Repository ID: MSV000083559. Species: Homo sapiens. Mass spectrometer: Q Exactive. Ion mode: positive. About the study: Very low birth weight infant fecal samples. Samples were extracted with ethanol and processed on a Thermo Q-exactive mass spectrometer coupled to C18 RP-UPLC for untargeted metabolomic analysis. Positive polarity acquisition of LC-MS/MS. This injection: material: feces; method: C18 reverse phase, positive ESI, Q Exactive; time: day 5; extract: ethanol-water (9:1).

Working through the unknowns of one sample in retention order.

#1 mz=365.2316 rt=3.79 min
71.0858 9 C5H11+
99.0806 10 C6H11O+
139.1118 10 C9H15O+
149.0598 16 C9H9O2+
193.1224 100 C12H17O2+
194.1260 9
197.1901 18 C13H25O+
211.0946 25 C9H16NaO4+
249.1104 14 C12H18NaO4+
365.2309 75 precursor
-> Best ion formula, uncertain: C19H34NaO5+. Another ion of the same compound would help confirm this.

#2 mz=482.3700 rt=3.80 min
57.0340 100 C3H5O+
59.0497 31 C3H7O+
81.0701 15 C6H9+
95.0856 12 C7H11+
99.0805 25 C6H11O+
115.0755 14 C6H11O2+
117.0699 12 C9H9+
157.1225 45 C9H17O2+
163.0753 19 C10H11O2+
184.0735 28 C9H12O4+•
-> Ion C24H52NO8+, likely [M+NH4]+ of C24H48O8; structure open. This scan alone may not settle the call.
Chance of each structure for C24H48O8 [M+NH4]+: C=CCOCC(C)OCC(C)OCC(C)OCC(C)OCC(C)OCC(C)OCC(C)O (in silico) (0.08); 1,5,9,13,17,21,25,29-octaoxacyclodotriacontane, C1COCCCOCCCOCCCOCCCOCCCOCCCOCCCOC1 (0.07); other (0.85)

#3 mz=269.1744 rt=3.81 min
57.0704 22 C4H9+
95.0856 20 C7H11+
109.1012 29 C8H13+
121.1012 44 C9H13+
123.1168 34 C9H15+
149.1326 17 C11H17+
167.1068 18 C10H15O2+
195.1016 29 C11H15O3+ (C4H10O lost)
195.1380 100 C12H19O2+ (C3H6O2 lost)
251.2003 25
-> Ion C15H25O4+, likely [M+H]+ of C15H24O4; structure open.

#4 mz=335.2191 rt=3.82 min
81.0702 2 C6H9+
95.0856 2 C7H11+
105.0336 3 C7H5O+
149.0598 13 C9H9O2+
150.0632 10
151.0654 6
193.0838 2 C9H14NaO3+
195.0994 2 C9H16NaO3+
317.2095 2 C18H30NaO3+ (H2O lost)
335.2191 100 precursor
-> Ion C18H32NaO4+, likely [M+Na]+ of C18H32O4; structure open.

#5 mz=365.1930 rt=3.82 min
81.0702 19 C6H9+
109.1013 25 C8H13+
139.1118 19 C9H15O+
149.0599 25 C9H9O2+
165.0915 18 C10H13O2+
193.1223 100 C12H17O2+
197.1894 24 C13H25O+
249.1099 39 C12H18NaO4+
291.1957 20 C18H27O3+ (H3NaO3 lost)
365.1925 78 precursor
-> Best ion formula, uncertain: C18H30NaO6+. Another ion of the same compound would help confirm this.

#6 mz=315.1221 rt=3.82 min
105.0334 26 C7H5O+ benzoyl
149.0595 100 C9H9O2+
150.0628 10
-> [M+H]+ of C18H18O5, probably Diethylene glycol dibenzoate, O=C(OCCOCCOC(=O)c1ccccc1)c1ccccc1.
Chance of each structure for C18H18O5 [M+H]+: Diethylene glycol dibenzoate, O=C(OCCOCCOC(=O)c1ccccc1)c1ccccc1 (0.84); other (0.16)

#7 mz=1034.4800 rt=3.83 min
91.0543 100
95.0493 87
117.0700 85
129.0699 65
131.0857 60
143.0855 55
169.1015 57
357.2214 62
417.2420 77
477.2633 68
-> Small ions: 169.1015 C13H13+, 143.0855 C11H11+, 131.0857 C10H11+, 129.0699 C10H9+, 117.0700 C9H9+, 91.0543 C7H7+. Often a marker: 91.0543 (benzyl or tropylium); isomers are possible.

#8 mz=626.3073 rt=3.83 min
89.0598 10
131.0856 100 C10H11+
132.0889 15
149.0598 16 C9H9O2+
213.0675 46 C12H9N2O2+
269.1299 24 C16H17N2O2+
311.1260 19
325.1930 13
337.1043 37 C15H17N2O7+
338.1069 10
-> Best ion formula, uncertain: C33H44N3O9+.
Chance of each structure for C33H43N3O9 [M+H]+: COC(=O)C(Cc1ccc(O)c([N+](=O)[O-])c1)NC(=O)CON=C1C=C2CCC3C(CCC4(C)C3CCC4(O)C(C)=O)C2(C)CC1 (0.21); other (0.79)

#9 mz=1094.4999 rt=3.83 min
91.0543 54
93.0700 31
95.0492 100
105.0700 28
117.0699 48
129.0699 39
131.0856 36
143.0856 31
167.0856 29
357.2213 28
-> Small ions: 143.0856 C11H11+, 131.0856 C10H11+, 129.0699 C10H9+, 117.0699 C9H9+, 105.0700 C8H9+, 93.0700 C7H9+, 91.0543 C7H7+. Often a marker: 91.0543 (benzyl or tropylium); isomers are possible.

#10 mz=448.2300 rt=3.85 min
67.0547 8 C5H7+
81.0701 10 C6H9+
95.0858 8 C7H11+
105.0336 13 C7H5O+
109.1012 8 C8H13+
132.0114 16
145.0649 21 C10H9O+
149.0598 100 C9H9O2+
150.0632 9
163.0755 68 C10H11O2+
-> Best ion formula, uncertain: C24H34NO7+. This scan alone may not settle the call.

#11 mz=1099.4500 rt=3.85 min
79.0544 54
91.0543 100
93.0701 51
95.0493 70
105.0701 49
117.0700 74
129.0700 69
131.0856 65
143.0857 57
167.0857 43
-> Small ions: 143.0857 C11H11+, 131.0856 C10H11+, 129.0700 C10H9+, 117.0700 C9H9+, 105.0701 C8H9+, 93.0701 C7H9+, 91.0543 C7H7+, 79.0544 C6H7+. Often a marker: 91.0543 (benzyl or tropylium); isomers are possible.

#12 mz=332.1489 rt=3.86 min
105.0335 11 C7H5O+
149.0598 100 C9H9O2+
150.0630 10
-> [M+NH4]+ of C18H18O5; best candidate, uncertain: Diethylene glycol dibenzoate, O=C(OCCOCCOC(=O)c1ccccc1)c1ccccc1. Likely class: Benzene and substituted derivatives.
Chance of each structure for C18H18O5 [M+NH4]+: Diethylene glycol dibenzoate, O=C(OCCOCCOC(=O)c1ccccc1)c1ccccc1 (0.70); other (0.30)

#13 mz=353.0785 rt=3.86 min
67.0546 51 C5H7+
81.0701 80 C6H9+
93.0700 49 C7H9+
95.0856 72 C7H11+
103.0754 100 C5H11O2+
107.0856 43 C8H11+
121.1012 44 C9H13+
135.1168 42 C10H15+
243.2107 42
261.2211 83
-> [M+K]+ of C18H18O5; best candidate, uncertain: Diethylene glycol dibenzoate, O=C(OCCOCCOC(=O)c1ccccc1)c1ccccc1. Another ion of the same compound would help confirm this.

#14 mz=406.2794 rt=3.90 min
57.0704 40 C4H9+
97.1012 33 C7H13+
125.0961 51 C8H13O+
127.1117 29 C8H15O+
189.1121 43 C9H17O4+
201.1484 60 C11H21O3+
227.1279 71
245.1381 29 C12H21O5+
371.2430 100 C20H35O6+ (H2O + NH3 lost)
372.2462 25
-> Best ion formula, uncertain: C20H40NO7+.

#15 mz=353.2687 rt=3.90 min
67.0546 40 C5H7+
81.0701 59 C6H9+
93.0699 40 C7H9+
95.0856 59 C7H11+
107.0855 35 C8H11+
121.1012 40 C9H13+
135.1168 36 C10H15+
149.1325 34 C11H17+
243.2107 44 C18H27+
261.2211 100 C18H29O+ (C3H8O3 lost)
-> A weak lead: MG 18:3, C21H36O4, [M+H]+.

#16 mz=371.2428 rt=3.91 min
57.0704 100 C4H9+
83.0857 25 C6H11+
85.0285 42 C4H5O2+
93.0700 55 C7H9+
97.1012 67 C7H13+
109.1013 26 C8H13+
125.0961 81 C8H13O+
127.1117 48 C8H15O+
189.1121 57 C9H17O4+
371.2422 60 precursor
-> Best ion formula, uncertain: C20H35O6+.

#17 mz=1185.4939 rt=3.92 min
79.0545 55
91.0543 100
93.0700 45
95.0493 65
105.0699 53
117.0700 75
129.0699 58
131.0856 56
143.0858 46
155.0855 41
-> Small ions: 155.0855 C12H11+, 143.0858 C11H11+, 131.0856 C10H11+, 129.0699 C10H9+, 117.0700 C9H9+, 105.0699 C8H9+, 93.0700 C7H9+, 91.0543 C7H7+, 79.0545 C6H7+. Often a marker: 91.0543 (benzyl or tropylium); isomers are possible.

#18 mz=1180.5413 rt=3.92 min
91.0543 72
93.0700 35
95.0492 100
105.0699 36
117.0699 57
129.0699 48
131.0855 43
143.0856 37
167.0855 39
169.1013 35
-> Small ions: 169.1013 C13H13+, 143.0856 C11H11+, 131.0855 C10H11+, 129.0699 C10H9+, 117.0699 C9H9+, 105.0699 C8H9+, 93.0700 C7H9+, 91.0543 C7H7+. Often a marker: 91.0543 (benzyl or tropylium); isomers are possible.

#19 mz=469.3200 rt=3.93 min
81.0701 29 C6H9+
83.0857 31 C6H11+
95.0856 35 C7H11+
109.0648 43 C7H9O+
109.1012 26 C8H13+
415.2844 53
416.2895 21
433.2947 100
434.2964 29
451.3062 41 C23H47O6S+ (H2O lost)
-> Best ion formula, uncertain: C23H49O7S+. This scan alone may not settle the call.
Chance of each structure for C23H48O7S [M+H]+: OCCOCCOCCOCCOCCOCCOCCCCCCCCCCCS (0.30); CCCCCCCCCCC(S)OCCOCCOCCOCCOCCOCCO (0.03); other (0.67)

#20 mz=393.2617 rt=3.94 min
81.0701 3 C6H9+
83.0857 4 C6H11+
85.0286 15 C4H5O2+
89.0598 4
149.0234 7
150.0268 4
163.0755 4 C10H11O2+
243.0908 5
335.2215 6
393.2617 100 precursor
-> Ion C21H38NaO5+, likely [M+Na]+ of C21H38O5; structure open. This scan alone may not settle the call.

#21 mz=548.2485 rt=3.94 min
59.0497 16 C3H7O+
89.0599 14 C4H9O2+
95.0855 12 C7H11+
105.0335 17 C7H5O+
125.0960 10 C8H13O+
133.0858 10 C6H13O3+
149.0599 100 C9H9O2+
163.0755 35 C10H11O2+
193.0859 16 C11H13O3+
492.4046 21
-> Best ion formula, uncertain: C28H38NO10+.
Chance of each structure for C28H34O10 [M+NH4]+: bis[2-(2-benzoyloxyethoxy)ethyl] hexanedioate, O=C(CCCCC(=O)OCCOCCOC(=O)c1ccccc1)OCCOCCOC(=O)c1ccccc1 (0.30); other (0.70)

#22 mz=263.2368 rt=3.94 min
67.0546 33 C5H7+
81.0701 65 C6H9+
95.0856 59 C7H11+
109.1013 47 C8H13+
121.1012 28 C9H13+
123.1167 24 C9H15+
133.1012 24 C10H13+
147.1168 22 C11H15+
245.2263 74 C18H29+ (H2O lost)
263.2367 100 precursor
-> Composition C18H31O+; not identified further. Likely class: Fatty Acyls.

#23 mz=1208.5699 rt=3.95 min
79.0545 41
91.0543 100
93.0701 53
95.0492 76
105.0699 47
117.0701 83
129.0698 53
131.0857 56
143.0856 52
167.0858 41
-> Small ions: 143.0856 C11H11+, 131.0857 C10H11+, 129.0698 C10H9+, 117.0701 C9H9+, 105.0699 C8H9+, 93.0701 C7H9+, 91.0543 C7H7+, 79.0545 C6H7+. Often a marker: 91.0543 (benzyl or tropylium); isomers are possible.

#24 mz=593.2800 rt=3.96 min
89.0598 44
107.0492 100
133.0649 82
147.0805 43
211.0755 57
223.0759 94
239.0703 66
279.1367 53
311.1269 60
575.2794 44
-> Candidate ion formulas, none certain: C27H45O14+, score 0.40. Small ions: 89.0598 C4H9O2+. Often a marker: 89.0598 (polyethylene glycol unit); isomers are possible.

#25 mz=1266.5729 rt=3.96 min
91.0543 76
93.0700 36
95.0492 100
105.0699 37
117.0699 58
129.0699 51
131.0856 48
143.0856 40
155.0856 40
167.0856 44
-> Small ions: 155.0856 C12H11+, 143.0856 C11H11+, 131.0856 C10H11+, 129.0699 C10H9+, 117.0699 C9H9+, 105.0699 C8H9+, 93.0700 C7H9+, 91.0543 C7H7+. Often a marker: 91.0543 (benzyl or tropylium); isomers are possible.

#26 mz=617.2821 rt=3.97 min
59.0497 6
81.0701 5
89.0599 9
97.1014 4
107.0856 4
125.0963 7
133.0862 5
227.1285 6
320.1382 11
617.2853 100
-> Small ions: 107.0856 C8H11+, 97.1014 C7H13+, 89.0599 C4H9O2+, 81.0701 C6H9+, 59.0497 C3H7O+. Often a marker: 89.0599 (polyethylene glycol unit); isomers are possible.

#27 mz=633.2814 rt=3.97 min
89.0598 20
95.0856 6 C7H11+
125.0961 6 C8H13O+
133.0862 10
189.1120 5 C9H17O4+
227.1281 8 C12H19O4+
247.0735 16 C15H12NaO2+
320.1382 68 C19H21NaO3+•
321.1420 13
633.2820 100 precursor
-> Ion C38H42NaO7+, likely [M+Na]+ of C38H42O7; structure open. Another ion of the same compound would help confirm this.

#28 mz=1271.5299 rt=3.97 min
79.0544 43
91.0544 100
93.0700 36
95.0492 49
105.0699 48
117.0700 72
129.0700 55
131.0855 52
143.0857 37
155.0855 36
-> Small ions: 155.0855 C12H11+, 143.0857 C11H11+, 131.0855 C10H11+, 129.0700 C10H9+, 117.0700 C9H9+, 105.0699 C8H9+, 93.0700 C7H9+, 91.0544 C7H7+, 79.0544 C6H7+. Often a marker: 91.0544 (benzyl or tropylium); isomers are possible.

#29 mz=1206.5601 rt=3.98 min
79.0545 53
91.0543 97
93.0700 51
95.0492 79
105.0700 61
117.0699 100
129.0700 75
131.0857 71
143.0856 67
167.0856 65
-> Small ions: 143.0856 C11H11+, 131.0857 C10H11+, 129.0700 C10H9+, 117.0699 C9H9+, 105.0700 C8H9+, 93.0700 C7H9+, 91.0543 C7H7+, 79.0545 C6H7+. Often a marker: 91.0543 (benzyl or tropylium); isomers are possible.

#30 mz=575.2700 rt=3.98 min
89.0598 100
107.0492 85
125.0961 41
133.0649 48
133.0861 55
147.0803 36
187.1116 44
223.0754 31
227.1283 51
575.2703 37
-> Candidate ion formulas, none certain: C27H43O13+, score 0.36. Small ions: 89.0598 C4H9O2+. Often a marker: 89.0598 (polyethylene glycol unit); isomers are possible.
